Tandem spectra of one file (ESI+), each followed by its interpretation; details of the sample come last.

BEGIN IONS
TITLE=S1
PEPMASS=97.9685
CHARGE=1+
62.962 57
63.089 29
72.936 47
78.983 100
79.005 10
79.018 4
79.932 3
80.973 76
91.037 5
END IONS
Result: Likely inorganic or metal-containing ion. A better scan would help confirm this. Observed at 5.6 min.

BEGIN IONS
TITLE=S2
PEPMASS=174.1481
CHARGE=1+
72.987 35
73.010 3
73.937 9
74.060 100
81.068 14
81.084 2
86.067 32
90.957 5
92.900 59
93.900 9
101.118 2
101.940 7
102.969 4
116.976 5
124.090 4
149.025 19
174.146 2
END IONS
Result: Ion formula probably C9H20NO2+. Some main peaks are unassigned, so the spectrum may be mixed. Observed at 5.2 min.

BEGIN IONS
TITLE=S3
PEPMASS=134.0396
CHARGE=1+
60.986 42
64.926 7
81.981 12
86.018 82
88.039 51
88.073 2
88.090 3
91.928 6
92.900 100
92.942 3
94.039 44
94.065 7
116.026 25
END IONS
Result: No confident formula. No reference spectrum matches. Observed at 5.6 min.

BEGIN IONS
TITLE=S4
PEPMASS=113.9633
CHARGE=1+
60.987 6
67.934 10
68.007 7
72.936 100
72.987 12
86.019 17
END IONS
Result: Likely inorganic or metal-containing ion. A better scan would help confirm this. Observed at 5.5 min.

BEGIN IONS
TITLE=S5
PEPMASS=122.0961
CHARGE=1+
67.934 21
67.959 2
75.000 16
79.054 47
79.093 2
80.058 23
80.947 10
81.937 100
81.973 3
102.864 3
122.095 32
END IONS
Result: Ion formula probably C8H12N+. Some main peaks are unassigned, so the spectrum may be mixed. Observed at 5.4 min.

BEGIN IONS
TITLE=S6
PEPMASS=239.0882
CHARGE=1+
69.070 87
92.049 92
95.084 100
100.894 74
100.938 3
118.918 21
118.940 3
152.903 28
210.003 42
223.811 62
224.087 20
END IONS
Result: No confident formula. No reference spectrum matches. Observed at 5.4 min.

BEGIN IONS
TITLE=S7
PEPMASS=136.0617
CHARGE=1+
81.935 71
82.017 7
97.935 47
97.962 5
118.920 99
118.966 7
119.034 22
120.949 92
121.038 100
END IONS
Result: Ion formula C5H6N5+; adduct and structure open. Some main peaks are unassigned, so the spectrum may be mixed. Observed at 5.3 min.

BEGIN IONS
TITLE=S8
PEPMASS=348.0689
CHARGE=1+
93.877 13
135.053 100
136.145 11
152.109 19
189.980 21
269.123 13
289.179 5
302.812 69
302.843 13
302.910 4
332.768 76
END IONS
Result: Ion formula probably C10H15N5O7P+. A better scan would help confirm this. Some main peaks are unassigned, so the spectrum may be mixed. Observed at 5.5 min.

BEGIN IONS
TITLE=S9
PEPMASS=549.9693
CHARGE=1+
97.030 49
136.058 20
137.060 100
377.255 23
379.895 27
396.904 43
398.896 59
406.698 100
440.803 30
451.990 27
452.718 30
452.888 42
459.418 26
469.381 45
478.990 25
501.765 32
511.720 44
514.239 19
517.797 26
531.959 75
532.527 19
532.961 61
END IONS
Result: Mass differences fit H2O to 531.959, H3PO4 to 451.990. No confident formula. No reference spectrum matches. Observed at 5.4 min.

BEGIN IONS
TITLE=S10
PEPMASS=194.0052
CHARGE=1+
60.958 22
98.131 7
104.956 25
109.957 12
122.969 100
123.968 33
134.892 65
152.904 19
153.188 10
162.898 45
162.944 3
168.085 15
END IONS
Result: Likely inorganic or metal-containing ion. Observed at 5.2 min.

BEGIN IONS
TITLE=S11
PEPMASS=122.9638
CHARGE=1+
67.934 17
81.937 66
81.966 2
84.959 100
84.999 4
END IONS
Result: Likely inorganic or metal-containing ion. Observed at 5.4 min.

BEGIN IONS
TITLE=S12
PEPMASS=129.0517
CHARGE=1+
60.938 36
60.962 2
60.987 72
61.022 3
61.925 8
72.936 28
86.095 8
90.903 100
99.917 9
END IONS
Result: Likely inorganic or metal-containing ion. Observed at 5.3 min.

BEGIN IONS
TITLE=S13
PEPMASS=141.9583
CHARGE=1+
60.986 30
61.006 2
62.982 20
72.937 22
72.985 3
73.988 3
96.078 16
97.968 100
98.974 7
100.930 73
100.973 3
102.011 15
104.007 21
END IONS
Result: Likely inorganic or metal-containing ion. Observed at 5.6 min.

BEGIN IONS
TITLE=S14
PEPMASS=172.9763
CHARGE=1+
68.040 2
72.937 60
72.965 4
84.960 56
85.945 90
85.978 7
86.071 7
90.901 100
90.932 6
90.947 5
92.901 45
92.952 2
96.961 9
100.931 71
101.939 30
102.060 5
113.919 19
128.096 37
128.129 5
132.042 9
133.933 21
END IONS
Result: Likely inorganic or metal-containing ion. Observed at 5.6 min.

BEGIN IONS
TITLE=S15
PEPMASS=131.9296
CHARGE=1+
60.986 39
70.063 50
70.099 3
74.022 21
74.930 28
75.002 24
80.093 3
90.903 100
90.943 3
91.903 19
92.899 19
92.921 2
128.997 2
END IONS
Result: Likely inorganic or metal-containing ion. Observed at 5.3 min.

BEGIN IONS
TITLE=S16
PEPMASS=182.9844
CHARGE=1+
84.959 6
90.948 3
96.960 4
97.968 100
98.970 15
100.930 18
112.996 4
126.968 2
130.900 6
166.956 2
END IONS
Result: Likely inorganic or metal-containing ion. Observed at 5.3 min.

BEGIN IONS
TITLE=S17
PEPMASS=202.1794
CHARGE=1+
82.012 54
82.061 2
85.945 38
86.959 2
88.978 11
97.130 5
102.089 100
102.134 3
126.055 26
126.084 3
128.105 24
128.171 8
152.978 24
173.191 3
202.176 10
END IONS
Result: Ion formula C11H24NO2+; adduct and structure open. A better scan would help confirm this. Some main peaks are unassigned, so the spectrum may be mixed. Observed at 5.4 min.

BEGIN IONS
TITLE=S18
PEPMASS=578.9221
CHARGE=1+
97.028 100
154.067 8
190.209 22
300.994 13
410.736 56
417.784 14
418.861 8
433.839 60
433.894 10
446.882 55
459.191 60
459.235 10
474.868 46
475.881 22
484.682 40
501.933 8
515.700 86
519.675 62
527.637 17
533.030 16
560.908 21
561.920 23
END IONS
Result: Likely inorganic or metal-containing ion. Observed at 5.5 min.

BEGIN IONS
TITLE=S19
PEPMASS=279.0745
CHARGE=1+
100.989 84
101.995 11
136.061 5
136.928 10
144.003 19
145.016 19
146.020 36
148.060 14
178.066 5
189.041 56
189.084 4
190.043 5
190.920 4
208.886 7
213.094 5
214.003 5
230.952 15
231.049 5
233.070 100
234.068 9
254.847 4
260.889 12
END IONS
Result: Likely metal adduct ion. A better scan would help confirm this. Observed at 5.3 min.

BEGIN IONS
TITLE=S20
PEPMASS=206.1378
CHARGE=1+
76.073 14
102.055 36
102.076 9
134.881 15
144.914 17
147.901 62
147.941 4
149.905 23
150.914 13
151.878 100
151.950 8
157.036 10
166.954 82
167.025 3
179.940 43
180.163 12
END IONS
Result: Ion formula probably C9H20NO4+. A better scan would help confirm this. Some main peaks are unassigned, so the spectrum may be mixed. Observed at 5.3 min.

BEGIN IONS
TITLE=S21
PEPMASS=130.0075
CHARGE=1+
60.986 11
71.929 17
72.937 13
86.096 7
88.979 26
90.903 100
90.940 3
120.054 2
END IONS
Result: Likely inorganic or metal-containing ion. Observed at 5.5 min.

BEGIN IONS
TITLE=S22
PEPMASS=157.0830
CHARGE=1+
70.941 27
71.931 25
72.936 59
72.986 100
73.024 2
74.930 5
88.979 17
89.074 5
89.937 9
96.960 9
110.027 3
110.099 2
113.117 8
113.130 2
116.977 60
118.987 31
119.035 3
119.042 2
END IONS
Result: Likely inorganic or metal-containing ion. Observed at 5.6 min.

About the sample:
Organism: Homo sapiens
Mass spectrometer: 6540 Q-TOF LC/MS
Time: 16 h
Material: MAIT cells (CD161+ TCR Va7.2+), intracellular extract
Treatment: IL-12/IL-18 plus anti-CD3/CD28
Data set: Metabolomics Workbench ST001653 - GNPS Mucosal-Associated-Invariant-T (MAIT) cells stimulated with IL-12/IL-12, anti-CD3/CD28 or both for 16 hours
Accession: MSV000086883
